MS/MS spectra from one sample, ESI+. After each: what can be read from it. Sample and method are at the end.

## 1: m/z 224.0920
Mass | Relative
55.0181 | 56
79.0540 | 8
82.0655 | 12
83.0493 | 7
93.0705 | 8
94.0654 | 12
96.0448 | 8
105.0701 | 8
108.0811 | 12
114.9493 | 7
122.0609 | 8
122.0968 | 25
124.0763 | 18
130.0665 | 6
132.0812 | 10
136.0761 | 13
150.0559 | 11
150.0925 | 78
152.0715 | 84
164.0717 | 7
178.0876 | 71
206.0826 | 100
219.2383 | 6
C11H14NO4+; most likely C11H13NO4 as [M+H]+. No structure assigned. Elutes at 188 s.

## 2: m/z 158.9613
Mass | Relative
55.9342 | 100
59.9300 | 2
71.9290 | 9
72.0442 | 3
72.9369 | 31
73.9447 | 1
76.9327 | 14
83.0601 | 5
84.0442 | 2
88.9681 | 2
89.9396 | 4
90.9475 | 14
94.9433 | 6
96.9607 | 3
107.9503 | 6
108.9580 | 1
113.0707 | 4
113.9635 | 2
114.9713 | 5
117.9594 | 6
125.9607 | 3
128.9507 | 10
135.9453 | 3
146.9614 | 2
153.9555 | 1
Reads as inorganic or metal-containing ion. Elutes at 192 s.

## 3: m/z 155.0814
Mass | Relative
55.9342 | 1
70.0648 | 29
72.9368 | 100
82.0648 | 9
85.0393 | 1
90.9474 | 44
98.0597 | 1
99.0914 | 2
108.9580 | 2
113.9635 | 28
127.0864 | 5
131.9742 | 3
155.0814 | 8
Ion formula probably C7H11N2O2+. Much of the strong signal is not assigned to this ion. Elutes at 192 s.

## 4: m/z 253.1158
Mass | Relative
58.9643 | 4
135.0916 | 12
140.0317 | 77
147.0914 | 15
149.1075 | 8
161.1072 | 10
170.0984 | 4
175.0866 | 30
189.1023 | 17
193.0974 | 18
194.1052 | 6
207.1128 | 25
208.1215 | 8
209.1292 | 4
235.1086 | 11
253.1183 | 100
No formula scored well. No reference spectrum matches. Elutes at 193 s.

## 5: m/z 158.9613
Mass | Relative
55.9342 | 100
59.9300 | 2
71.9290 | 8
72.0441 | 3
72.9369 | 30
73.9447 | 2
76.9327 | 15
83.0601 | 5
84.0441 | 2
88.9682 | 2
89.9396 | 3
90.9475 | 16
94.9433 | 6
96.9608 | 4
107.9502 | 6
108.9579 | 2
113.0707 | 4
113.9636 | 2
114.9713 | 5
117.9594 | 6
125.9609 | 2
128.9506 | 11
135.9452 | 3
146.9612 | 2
Reads as inorganic or metal-containing ion. Elutes at 200 s.

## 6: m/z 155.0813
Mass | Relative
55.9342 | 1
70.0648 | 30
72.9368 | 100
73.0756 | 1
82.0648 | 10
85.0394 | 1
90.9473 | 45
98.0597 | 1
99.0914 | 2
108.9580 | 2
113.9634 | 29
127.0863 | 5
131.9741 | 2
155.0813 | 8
Ion formula probably C7H11N2O2+. Much of the strong signal is not assigned to this ion. Elutes at 204 s.

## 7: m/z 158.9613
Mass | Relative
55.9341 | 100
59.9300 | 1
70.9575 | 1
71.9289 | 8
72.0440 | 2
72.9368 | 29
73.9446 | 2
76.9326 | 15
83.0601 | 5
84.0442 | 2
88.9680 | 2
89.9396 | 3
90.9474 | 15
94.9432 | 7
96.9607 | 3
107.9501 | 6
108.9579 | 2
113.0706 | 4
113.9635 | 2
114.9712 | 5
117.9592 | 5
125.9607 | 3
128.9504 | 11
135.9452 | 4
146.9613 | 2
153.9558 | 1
Reads as inorganic or metal-containing ion. Elutes at 210 s.

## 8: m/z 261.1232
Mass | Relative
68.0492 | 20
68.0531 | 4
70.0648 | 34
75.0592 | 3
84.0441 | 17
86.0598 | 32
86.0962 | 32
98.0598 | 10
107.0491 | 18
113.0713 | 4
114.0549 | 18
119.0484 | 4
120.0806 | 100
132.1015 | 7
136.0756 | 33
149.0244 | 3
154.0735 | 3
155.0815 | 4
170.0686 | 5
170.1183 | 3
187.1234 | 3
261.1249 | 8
Likely cyclo(tyrosyl-prolyl), O=C1NC(Cc2ccc(O)cc2)C(=O)N2CCCC12 or a close isomer (C14H16N2O3, [M+H]+). Elutes at 210 s.
Annotated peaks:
68.0492 C4H6N+ loss of C10H11NO3
70.0648 C4H8N+ loss of C10H9NO3
84.0441 C4H6NO+ loss of C10H11NO2
86.0598 C4H8NO+ loss of C10H9NO2
86.0962 C5H12N+ loss of C9H5NO3
98.0598 C5H8NO+ loss of C9H9NO2
107.0491 C7H7O+ loss of C7H10N2O2
114.0549 C5H8NO2+ loss of C9H9NO
119.0484 C8H7O+ loss of C6H10N2O2
120.0806 C8H10N+ loss of C6H7NO3
136.0756 C8H10NO+ loss of C6H7NO2
261.1249 C14H17N2O3+ precursor
Possible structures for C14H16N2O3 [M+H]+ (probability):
cyclo(Phe-4-Hyp), O=C1C(Cc2ccccc2)N=C(O)C2CC(O)CN12 0.28
cyclo(tyrosyl-prolyl), O=C1NC(Cc2ccc(O)cc2)C(=O)N2CCCC12 0.25
cyclo(-L-Phe-D-6-Hyp), O=C1C(Cc2ccccc2)N=C(O)C2(O)CCCN12 0.12
not listed 0.35

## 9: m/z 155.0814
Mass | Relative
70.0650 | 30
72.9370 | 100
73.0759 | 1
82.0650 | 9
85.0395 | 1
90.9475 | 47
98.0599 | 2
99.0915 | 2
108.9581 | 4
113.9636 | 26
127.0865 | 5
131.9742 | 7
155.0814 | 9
Ion formula probably C7H11N2O2+. Much of the strong signal is not assigned to this ion. Elutes at 211 s.

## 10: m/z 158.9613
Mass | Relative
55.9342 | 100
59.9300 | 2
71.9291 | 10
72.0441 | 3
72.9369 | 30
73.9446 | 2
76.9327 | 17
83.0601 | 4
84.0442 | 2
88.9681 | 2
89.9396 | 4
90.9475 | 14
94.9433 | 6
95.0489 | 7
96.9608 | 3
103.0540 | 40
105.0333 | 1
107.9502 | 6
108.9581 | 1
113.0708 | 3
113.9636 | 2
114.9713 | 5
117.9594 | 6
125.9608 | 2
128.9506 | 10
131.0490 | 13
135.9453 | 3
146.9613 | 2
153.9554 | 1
Reads as inorganic or metal-containing ion. Elutes at 215 s.

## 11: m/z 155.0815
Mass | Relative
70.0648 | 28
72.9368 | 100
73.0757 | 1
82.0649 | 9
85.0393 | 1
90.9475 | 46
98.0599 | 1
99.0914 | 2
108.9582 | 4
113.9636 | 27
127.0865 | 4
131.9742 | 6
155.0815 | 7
Ion formula probably C7H11N2O2+. Much of the strong signal is not assigned to this ion. Elutes at 216 s.

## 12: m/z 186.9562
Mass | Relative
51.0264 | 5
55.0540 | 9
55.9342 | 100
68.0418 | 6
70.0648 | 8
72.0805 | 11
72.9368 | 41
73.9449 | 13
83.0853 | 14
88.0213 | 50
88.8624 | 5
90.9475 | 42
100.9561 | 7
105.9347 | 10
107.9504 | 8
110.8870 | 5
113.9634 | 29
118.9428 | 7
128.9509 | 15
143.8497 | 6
Reads as inorganic or metal-containing ion. Elutes at 217 s.

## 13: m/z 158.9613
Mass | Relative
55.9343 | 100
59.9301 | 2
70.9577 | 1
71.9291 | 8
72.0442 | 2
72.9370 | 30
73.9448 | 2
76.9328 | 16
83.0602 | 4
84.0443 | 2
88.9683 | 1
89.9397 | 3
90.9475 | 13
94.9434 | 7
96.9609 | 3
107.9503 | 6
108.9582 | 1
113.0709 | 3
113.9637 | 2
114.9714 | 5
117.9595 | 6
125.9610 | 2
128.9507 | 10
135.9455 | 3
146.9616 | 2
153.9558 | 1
Reads as inorganic or metal-containing ion. Elutes at 220 s.

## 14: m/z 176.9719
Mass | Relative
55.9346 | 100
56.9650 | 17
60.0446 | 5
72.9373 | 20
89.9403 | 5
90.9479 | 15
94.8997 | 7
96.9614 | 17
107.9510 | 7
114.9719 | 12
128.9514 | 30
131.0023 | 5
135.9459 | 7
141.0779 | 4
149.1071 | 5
Reads as inorganic or metal-containing ion. Elutes at 220 s.

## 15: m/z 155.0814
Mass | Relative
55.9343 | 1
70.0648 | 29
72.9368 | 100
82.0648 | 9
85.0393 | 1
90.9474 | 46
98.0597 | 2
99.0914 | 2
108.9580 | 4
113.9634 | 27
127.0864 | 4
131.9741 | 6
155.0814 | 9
Ion formula probably C7H11N2O2+. Much of the strong signal is not assigned to this ion. Elutes at 220 s.

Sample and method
Organism: Amycolatopsis japonicum
Mass spectrometer: Orbitrap ID-X
Preparation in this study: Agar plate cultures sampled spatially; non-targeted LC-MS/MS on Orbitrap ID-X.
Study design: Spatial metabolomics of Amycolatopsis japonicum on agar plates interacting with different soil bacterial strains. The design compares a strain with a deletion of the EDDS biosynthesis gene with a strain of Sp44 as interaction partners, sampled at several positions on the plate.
Setting: agar plate
Genotype: EDDS gene deletion mutant
Project: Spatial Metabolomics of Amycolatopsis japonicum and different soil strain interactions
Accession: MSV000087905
